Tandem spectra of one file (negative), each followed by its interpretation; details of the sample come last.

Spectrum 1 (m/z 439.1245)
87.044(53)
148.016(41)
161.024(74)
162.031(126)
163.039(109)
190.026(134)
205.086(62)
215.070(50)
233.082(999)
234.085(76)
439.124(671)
Ion C20H23O11-, likely [M-H]- of C20H24O11; structure open. Collision energy 27.5.
Peak assignments: m/z 439.124 C20H23O11- (precursor); m/z 233.082 C13H13O4-; m/z 190.026 C10H6O4-•; m/z 161.024 C9H5O3-

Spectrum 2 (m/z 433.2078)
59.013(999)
Composition C20H33O10-; not identified further. Collision energy 27.5.

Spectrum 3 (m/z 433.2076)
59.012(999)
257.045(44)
Composition C20H33O10-; not identified further. Collision energy 27.5.

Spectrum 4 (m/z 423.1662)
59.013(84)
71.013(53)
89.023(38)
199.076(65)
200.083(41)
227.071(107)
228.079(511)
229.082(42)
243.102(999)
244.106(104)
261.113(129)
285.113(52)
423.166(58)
Neutral losses: C6H10O5 to 261.113, C6H12O6 to 243.102. No confident formula. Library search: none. Collision energy 27.5.

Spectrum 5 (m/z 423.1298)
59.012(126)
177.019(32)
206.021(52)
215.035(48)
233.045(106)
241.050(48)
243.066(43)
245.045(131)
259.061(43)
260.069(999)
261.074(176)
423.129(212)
Ion formula probably C20H23O10-. Collision energy 27.5.
Peak assignments: m/z 423.129 C20H23O10- (precursor); m/z 260.069 C14H12O5-•; m/z 259.061 C14H11O5- loss of C6H12O5; m/z 245.045 C13H9O5- loss of C7H14O5; m/z 243.066 C14H11O4- loss of C6H12O6; m/z 233.045 C12H9O5- loss of C8H14O5; m/z 215.035 C12H7O4-

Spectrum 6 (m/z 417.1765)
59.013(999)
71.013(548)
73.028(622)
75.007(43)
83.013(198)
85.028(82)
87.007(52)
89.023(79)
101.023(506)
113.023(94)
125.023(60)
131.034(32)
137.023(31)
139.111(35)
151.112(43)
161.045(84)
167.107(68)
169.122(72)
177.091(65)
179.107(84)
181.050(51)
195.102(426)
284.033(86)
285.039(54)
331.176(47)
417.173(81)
Ion C19H29O10-, likely [M-H]- of C19H30O10; structure open. Collision energy 27.5.

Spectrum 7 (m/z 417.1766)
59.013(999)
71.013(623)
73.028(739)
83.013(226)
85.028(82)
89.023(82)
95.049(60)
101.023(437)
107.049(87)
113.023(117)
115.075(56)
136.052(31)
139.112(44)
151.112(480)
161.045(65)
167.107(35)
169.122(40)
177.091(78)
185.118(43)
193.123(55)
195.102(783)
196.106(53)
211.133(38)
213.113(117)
Ion C19H29O10-, likely [M-H]- of C19H30O10; structure open. Collision energy 27.5.

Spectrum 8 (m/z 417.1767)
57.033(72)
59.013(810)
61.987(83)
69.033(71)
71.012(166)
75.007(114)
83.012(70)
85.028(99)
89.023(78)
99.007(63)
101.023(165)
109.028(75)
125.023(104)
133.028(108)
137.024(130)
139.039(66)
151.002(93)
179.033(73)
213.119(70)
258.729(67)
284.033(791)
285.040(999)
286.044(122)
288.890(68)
Ion formula probably C19H29O10-. Collision energy 27.5.

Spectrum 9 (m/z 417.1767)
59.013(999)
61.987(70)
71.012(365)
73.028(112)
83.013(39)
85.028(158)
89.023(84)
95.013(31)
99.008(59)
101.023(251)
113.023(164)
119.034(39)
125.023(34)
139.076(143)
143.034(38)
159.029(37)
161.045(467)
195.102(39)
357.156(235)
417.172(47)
Ion formula probably C19H29O10-. The call may need more than this one scan. Collision energy 27.5.

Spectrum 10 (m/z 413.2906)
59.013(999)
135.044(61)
Ion C23H41O6-, likely [M-H]- of C23H42O6; structure open. Collision energy 27.5.

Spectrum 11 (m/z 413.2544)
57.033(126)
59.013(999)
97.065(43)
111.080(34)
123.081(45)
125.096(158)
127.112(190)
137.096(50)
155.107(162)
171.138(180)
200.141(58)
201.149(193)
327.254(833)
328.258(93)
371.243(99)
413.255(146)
Ion formula probably C22H37O7-. Collision energy 27.5.

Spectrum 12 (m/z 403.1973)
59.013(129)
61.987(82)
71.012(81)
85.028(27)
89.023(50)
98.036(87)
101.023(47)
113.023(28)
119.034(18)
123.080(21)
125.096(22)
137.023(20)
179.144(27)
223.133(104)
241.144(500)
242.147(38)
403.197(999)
Ion formula probably C19H31O9-. The call may need more than this one scan. Collision energy 27.5.
Peak assignments: m/z 403.197 C19H31O9- (precursor); m/z 241.144 C13H21O4- loss of C6H10O5; m/z 223.133 C13H19O3- loss of C6H12O6; m/z 179.144 C12H19O-

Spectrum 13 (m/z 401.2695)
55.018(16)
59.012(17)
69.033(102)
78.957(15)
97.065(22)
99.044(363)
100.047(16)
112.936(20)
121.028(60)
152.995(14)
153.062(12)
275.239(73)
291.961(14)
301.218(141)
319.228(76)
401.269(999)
Composition C25H37O4-; not identified further. Collision energy 27.5.

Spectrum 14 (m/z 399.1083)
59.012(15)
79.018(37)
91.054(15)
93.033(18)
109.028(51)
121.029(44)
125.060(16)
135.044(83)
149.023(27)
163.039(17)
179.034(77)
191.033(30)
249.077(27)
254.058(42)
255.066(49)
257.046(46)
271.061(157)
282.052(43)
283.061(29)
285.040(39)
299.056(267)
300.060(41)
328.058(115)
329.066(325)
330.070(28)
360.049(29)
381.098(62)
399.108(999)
Ion C21H19O8-, likely [M-H]- of C21H20O8; structure open. Collision energy 27.5.
Peak assignments: m/z 399.108 C21H19O8- (precursor); m/z 381.098 C21H17O7- loss of H2O; m/z 329.066 C17H13O7- loss of C4H6O; m/z 328.058 C17H12O7-•; m/z 299.056 C16H11O6- loss of C5H8O2; m/z 285.040 C15H9O6- loss of C6H10O2; m/z 283.061 C16H11O5- loss of C5H8O3; m/z 271.061 C15H11O5- loss of C6H8O3; m/z 257.046 C14H9O5- loss of C7H10O3; m/z 255.066 C15H11O4- loss of C6H8O4; m/z 254.058 C15H10O4-•; m/z 249.077 C13H13O5- loss of C8H6O3; m/z 121.029 C7H5O2-

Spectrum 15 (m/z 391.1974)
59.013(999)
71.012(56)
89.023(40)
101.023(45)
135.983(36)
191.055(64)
Ion formula probably C18H31O9-. The call may need more than this one scan. Collision energy 27.5.

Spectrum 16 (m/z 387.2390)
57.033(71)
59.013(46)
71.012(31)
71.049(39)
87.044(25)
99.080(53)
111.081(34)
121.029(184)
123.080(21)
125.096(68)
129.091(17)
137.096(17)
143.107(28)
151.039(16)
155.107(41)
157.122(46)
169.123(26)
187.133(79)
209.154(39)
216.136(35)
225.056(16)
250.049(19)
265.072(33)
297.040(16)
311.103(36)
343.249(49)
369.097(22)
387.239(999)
Ion formula probably C20H35O7-. Collision energy 27.5.

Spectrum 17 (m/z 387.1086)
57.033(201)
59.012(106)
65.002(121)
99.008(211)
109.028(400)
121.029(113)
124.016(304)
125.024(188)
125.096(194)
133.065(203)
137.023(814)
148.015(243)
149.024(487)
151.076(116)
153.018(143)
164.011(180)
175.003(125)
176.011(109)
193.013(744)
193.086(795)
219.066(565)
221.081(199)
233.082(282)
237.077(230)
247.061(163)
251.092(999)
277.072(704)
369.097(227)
Ion formula probably C20H19O8-. Collision energy 27.5.
Peak assignments: m/z 369.097 C20H17O7- loss of H2O; m/z 277.072 C14H13O6- loss of C6H6O2; m/z 251.092 C13H15O5- loss of C7H4O3; m/z 247.061 C13H11O5- loss of C7H8O3; m/z 237.077 C12H13O5- loss of C8H6O3; m/z 233.082 C13H13O4- loss of C7H6O4; m/z 221.081 C12H13O4- loss of C8H6O4; m/z 219.066 C12H11O4- loss of C8H8O4; m/z 193.086 C11H13O3- loss of C9H6O5; m/z 193.013 C9H5O5- loss of C11H14O3; m/z 151.076 C9H11O2-; m/z 149.024 C8H5O3-; m/z 125.024 C6H5O3-; m/z 121.029 C7H5O2-

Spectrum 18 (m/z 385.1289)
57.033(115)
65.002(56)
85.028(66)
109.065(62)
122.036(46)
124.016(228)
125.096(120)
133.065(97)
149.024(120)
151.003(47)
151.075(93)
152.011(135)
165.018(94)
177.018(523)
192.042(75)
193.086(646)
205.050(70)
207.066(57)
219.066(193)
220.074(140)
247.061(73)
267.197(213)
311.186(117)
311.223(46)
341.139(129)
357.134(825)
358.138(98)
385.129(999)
Neutral losses: CO to 357.134, CO2 to 341.139. By mass alone: 122.036 C5H4N3O-. No confident formula. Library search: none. Collision energy 27.5.

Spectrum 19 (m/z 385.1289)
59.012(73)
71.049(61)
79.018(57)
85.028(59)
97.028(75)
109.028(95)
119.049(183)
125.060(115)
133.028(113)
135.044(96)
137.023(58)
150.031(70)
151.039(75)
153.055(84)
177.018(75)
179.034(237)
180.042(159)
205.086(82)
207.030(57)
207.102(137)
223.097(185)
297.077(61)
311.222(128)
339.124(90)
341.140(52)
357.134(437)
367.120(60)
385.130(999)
Composition C21H21O7-; not identified further. Collision energy 27.5.

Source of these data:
Source given for the study: Cyperus rotundus
Mass spectrometer: Q Exactive
Dataset: Reference metabolome of Cyperus rotundus, several tissues, redundant spectra removed
